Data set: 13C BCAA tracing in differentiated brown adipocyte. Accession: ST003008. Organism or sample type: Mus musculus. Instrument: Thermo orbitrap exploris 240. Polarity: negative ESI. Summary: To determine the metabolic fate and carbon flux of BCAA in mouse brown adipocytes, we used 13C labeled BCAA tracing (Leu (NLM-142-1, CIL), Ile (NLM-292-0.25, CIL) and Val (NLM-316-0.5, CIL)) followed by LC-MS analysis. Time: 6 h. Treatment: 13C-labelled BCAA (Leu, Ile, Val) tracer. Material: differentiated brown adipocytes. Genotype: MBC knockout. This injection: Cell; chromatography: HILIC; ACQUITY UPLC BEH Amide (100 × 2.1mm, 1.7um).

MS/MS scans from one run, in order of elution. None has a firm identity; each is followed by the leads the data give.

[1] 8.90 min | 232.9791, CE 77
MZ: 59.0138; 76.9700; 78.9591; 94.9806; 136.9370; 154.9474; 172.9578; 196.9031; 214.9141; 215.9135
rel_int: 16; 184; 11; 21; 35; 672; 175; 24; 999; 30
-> Reads as inorganic or metal-containing ion. Estimated probability 0.80.

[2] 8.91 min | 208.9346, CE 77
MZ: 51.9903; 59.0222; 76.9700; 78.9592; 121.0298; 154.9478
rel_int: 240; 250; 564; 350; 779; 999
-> Reads as inorganic or metal-containing ion. Estimated probability 0.80.

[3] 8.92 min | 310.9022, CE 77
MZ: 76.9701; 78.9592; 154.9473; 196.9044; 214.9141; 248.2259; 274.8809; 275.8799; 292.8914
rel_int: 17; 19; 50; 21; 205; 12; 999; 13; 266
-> Reads as inorganic or metal-containing ion. Estimated probability 0.80.

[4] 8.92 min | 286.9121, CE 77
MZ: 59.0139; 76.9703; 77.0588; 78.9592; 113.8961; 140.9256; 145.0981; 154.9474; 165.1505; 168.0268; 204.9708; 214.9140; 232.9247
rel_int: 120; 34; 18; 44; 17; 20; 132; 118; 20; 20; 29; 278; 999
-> Low-mass fragments fit 59.0139 C2H3O2-. Formula candidates: C10H5BrClO3-, score 0.17. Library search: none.

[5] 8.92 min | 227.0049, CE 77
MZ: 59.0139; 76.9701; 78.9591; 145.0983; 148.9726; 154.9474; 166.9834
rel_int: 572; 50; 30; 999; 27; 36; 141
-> Mass differences fit C2H4O2 to 166.9834. No confident formula. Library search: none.

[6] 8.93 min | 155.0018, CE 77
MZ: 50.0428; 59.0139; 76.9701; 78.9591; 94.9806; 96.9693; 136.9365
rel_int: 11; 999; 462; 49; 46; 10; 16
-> Reads as inorganic or metal-containing ion. This scan alone may not settle the call. Estimated probability 0.78.

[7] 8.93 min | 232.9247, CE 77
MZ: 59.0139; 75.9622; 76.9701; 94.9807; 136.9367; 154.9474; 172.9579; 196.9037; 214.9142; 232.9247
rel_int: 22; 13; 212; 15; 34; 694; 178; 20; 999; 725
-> Reads as inorganic or metal-containing ion. Estimated probability 0.80. The spectrum may be mixed.

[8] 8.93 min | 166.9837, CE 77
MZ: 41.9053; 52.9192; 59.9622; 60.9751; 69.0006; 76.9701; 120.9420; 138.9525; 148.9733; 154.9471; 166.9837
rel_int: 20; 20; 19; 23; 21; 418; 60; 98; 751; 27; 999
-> Reads as inorganic or metal-containing ion. Estimated probability 0.80.
